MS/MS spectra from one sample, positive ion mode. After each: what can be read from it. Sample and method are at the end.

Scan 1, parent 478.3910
71.0858	4
88.1124	100	C5H14N+
149.0244	1
-> Tentative composition C29H52NO4+. RT = 5.3 min Energy setting: 30.

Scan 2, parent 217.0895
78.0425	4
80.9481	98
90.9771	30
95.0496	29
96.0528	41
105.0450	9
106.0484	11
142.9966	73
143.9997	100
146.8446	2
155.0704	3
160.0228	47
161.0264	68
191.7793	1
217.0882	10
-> Mass differences fit C4H8 to 161.0264. By mass alone: 95.0496 C6H7O+. Formula: undetermined. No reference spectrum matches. RT = 5.3 min Energy setting: 30.

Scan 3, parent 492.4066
85.1015	10	C6H13+
90.9771	1
102.1281	100
149.0238	3
304.1737	3
-> Tentative composition C30H54NO4+. RT = 5.5 min Energy setting: 30.

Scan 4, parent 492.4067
85.1014	11	C6H13+
102.1281	100
149.0238	2
-> Tentative composition C30H54NO4+. RT = 5.3 min Energy setting: 30.

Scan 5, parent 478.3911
71.0858	4	C5H11+
88.1124	100	C5H14N+
-> Tentative composition C29H52NO4+. RT = 5.4 min Energy setting: 30.

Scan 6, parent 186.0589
93.0576	1	C6H7N+•
106.0656	6	C7H8N+
168.0480	2	C8H10NOS+
186.0588	100	C8H12NO2S+ (precursor)
-> Tentative composition C8H12NO2S+. This spectrum alone may not be enough to confirm it. RT = 5.4 min Energy setting: 30.

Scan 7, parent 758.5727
86.0967	9	C5H12N+
125.0004	4
184.0741	100	C5H15NO4P+
304.1796	1
758.5725	6	C42H81NO8P+ (precursor)
-> Likely formula C42H80NO8P ([M+H]+, ion C42H81NO8P+). Likely class: Glycerophospholipids. RT = 5.3 min Energy setting: 30.

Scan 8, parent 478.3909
71.0859	4	C5H11+
88.1124	100	C5H14N+
-> Tentative composition C29H52NO4+. RT = 5.3 min Energy setting: 30.

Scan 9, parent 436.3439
71.0858	16	C5H11+
113.1329	2
149.0239	100	C8H5O3+
167.0344	26	C8H7O4+
279.1589	3
295.2985	1
306.1037	1
-> Likely formula C26H42O4 ([M+NH4]+, ion C26H46NO4+). RT = 5.3 min Energy setting: 30.
Structure candidates for C26H42O4 [M+NH4]+, most likely first: Dinonyl phthalate, CCCCCCCCCOC(=O)c1ccccc1C(=O)OCCCCCCCCC: 0.11 | Octyl decyl phthalate, CCCCCCCCCCOC(=O)c1ccccc1C(=O)OCCCCCCCC: 0.05 | 1-O-heptyl 2-O-undecyl benzene-1,2-dicarboxylate, CCCCCCCCCCCOC(=O)c1ccccc1C(=O)OCCCCCCC: 0.04 | bis(2-ethylheptyl) benzene-1,2-dicarboxylate, CCCCCC(CC)COC(=O)c1ccccc1C(=O)OCC(CC)CCCCC: 0.03 | something else: 0.77

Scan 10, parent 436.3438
71.0858	18	C5H11+
113.1327	4
149.0239	100	C8H5O3+
156.9602	1
167.0347	24	C8H7O4+
272.3223	1
279.1596	4	C16H23O4+
324.9533	1
363.3534	1
-> Likely formula C26H42O4 ([M+NH4]+, ion C26H46NO4+). RT = 5.4 min Energy setting: 30.
Structure candidates for C26H42O4 [M+NH4]+, most likely first: Dinonyl phthalate, CCCCCCCCCOC(=O)c1ccccc1C(=O)OCCCCCCCCC: 0.11 | Octyl decyl phthalate, CCCCCCCCCCOC(=O)c1ccccc1C(=O)OCCCCCCCC: 0.05 | 1-O-heptyl 2-O-undecyl benzene-1,2-dicarboxylate, CCCCCCCCCCCOC(=O)c1ccccc1C(=O)OCCCCCCC: 0.04 | bis(2-ethylheptyl) benzene-1,2-dicarboxylate, CCCCCC(CC)COC(=O)c1ccccc1C(=O)OCC(CC)CCCCC: 0.03 | something else: 0.77

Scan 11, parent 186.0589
93.0574	1	C6H7N+•
106.0656	6	C7H8N+
168.0482	2	C8H10NOS+
186.0589	100	C8H12NO2S+ (precursor)
-> Tentative composition C8H12NO2S+. This spectrum alone may not be enough to confirm it. RT = 5.3 min Energy setting: 30.

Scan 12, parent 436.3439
71.0858	16	C5H11+
113.1328	4	C8H17+
149.0239	100	C8H5O3+
167.0346	25	C8H7O4+
210.0226	1
279.1595	4	C16H23O4+
304.1763	4
-> Likely formula C26H42O4 ([M+NH4]+, ion C26H46NO4+). Likely class: Benzene and substituted derivatives. RT = 5.4 min Energy setting: 30.
Structure candidates for C26H42O4 [M+NH4]+, most likely first: Dinonyl phthalate, CCCCCCCCCOC(=O)c1ccccc1C(=O)OCCCCCCCCC: 0.11 | Octyl decyl phthalate, CCCCCCCCCCOC(=O)c1ccccc1C(=O)OCCCCCCCC: 0.05 | 1-O-heptyl 2-O-undecyl benzene-1,2-dicarboxylate, CCCCCCCCCCCOC(=O)c1ccccc1C(=O)OCCCCCCC: 0.04 | bis(2-ethylheptyl) benzene-1,2-dicarboxylate, CCCCCC(CC)COC(=O)c1ccccc1C(=O)OCC(CC)CCCCC: 0.03 | something else: 0.77

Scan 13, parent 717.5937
86.0968	9	C5H12N+
104.1072	1
125.0004	5	C2H6O4P+
184.0741	100	C5H15NO4P+
-> Tentatively the lipid SM 35:1;O2 (C40H82N2O6P, [M]+). RT = 5.3 min Energy setting: 30.

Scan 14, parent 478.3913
71.0857	4
88.1124	100	C5H14N+
149.0243	1
-> Tentative composition C29H52NO4+. RT = 5.3 min Energy setting: 30.

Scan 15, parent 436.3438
71.0858	16	C5H11+
108.9731	1
113.1326	2
149.0239	100	C8H5O3+
167.0343	22	C8H7O4+
254.8688	1
279.1596	2
-> Likely formula C26H42O4 ([M+NH4]+, ion C26H46NO4+). RT = 5.5 min Energy setting: 30.
Structure candidates for C26H42O4 [M+NH4]+, most likely first: Dinonyl phthalate, CCCCCCCCCOC(=O)c1ccccc1C(=O)OCCCCCCCCC: 0.11 | Octyl decyl phthalate, CCCCCCCCCCOC(=O)c1ccccc1C(=O)OCCCCCCCC: 0.05 | 1-O-heptyl 2-O-undecyl benzene-1,2-dicarboxylate, CCCCCCCCCCCOC(=O)c1ccccc1C(=O)OCCCCCCC: 0.04 | bis(2-ethylheptyl) benzene-1,2-dicarboxylate, CCCCCC(CC)COC(=O)c1ccccc1C(=O)OCC(CC)CCCCC: 0.03 | something else: 0.77

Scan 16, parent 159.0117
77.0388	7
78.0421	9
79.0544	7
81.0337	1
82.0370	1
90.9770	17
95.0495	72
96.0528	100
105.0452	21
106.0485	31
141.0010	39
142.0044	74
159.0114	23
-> Ion formula C6H7O3S+; adduct and structure open. Some main peaks are unassigned, so the spectrum may be mixed. The spectrum may be mixed. RT = 5.2 min Energy setting: 30.

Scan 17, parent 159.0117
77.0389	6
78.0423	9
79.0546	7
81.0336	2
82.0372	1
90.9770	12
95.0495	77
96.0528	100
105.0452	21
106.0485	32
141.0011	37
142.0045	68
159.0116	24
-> Ion formula C6H7O3S+; adduct and structure open. Some main peaks are unassigned, so the spectrum may be mixed. The spectrum may be mixed. RT = 5.3 min Energy setting: 30.

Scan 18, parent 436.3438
71.0858	14	C5H11+
113.1329	4
149.0239	100	C8H5O3+
167.0347	23	C8H7O4+
279.1592	4
-> Likely formula C26H42O4 ([M+NH4]+, ion C26H46NO4+). Likely class: Benzene and substituted derivatives. RT = 5.3 min Energy setting: 30.
Structure candidates for C26H42O4 [M+NH4]+, most likely first: Dinonyl phthalate, CCCCCCCCCOC(=O)c1ccccc1C(=O)OCCCCCCCCC: 0.11 | Octyl decyl phthalate, CCCCCCCCCCOC(=O)c1ccccc1C(=O)OCCCCCCCC: 0.05 | 1-O-heptyl 2-O-undecyl benzene-1,2-dicarboxylate, CCCCCCCCCCCOC(=O)c1ccccc1C(=O)OCCCCCCC: 0.04 | bis(2-ethylheptyl) benzene-1,2-dicarboxylate, CCCCCC(CC)COC(=O)c1ccccc1C(=O)OCC(CC)CCCCC: 0.03 | something else: 0.77

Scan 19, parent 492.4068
85.1015	8	C6H13+
102.1281	100
149.0241	2
288.9250	1
-> Tentative composition C30H54NO4+. RT = 5.4 min Energy setting: 30.

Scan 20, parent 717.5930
86.0967	8	C5H12N+
125.0005	5	C2H6O4P+
184.0741	100	C5H15NO4P+
-> Tentatively the lipid SM 35:1;O2 (C40H82N2O6P, [M]+). RT = 5.4 min Energy setting: 30.

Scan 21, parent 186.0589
93.0577	1	C6H7N+•
106.0655	6	C7H8N+
168.0482	2	C8H10NOS+
186.0588	100	C8H12NO2S+ (precursor)
-> Tentative composition C8H12NO2S+. This spectrum alone may not be enough to confirm it. RT = 5.3 min Energy setting: 30.

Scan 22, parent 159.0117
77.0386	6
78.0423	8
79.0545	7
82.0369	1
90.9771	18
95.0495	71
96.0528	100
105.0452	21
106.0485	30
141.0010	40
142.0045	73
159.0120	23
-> Ion formula C6H7O3S+; adduct and structure open. Some main peaks are unassigned, so the spectrum may be mixed. The spectrum may be mixed. RT = 5.4 min Energy setting: 30.

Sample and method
Sample origin: Homo sapiens
Instrument: Thermo Q Exactive Plus Orbitrap
Study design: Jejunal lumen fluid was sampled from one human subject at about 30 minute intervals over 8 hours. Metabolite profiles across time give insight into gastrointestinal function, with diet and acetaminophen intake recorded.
Run details: time: time point 10; method: CSH, positive mode; material: jejunum lumen supernatant; factor: Time point 10
Title: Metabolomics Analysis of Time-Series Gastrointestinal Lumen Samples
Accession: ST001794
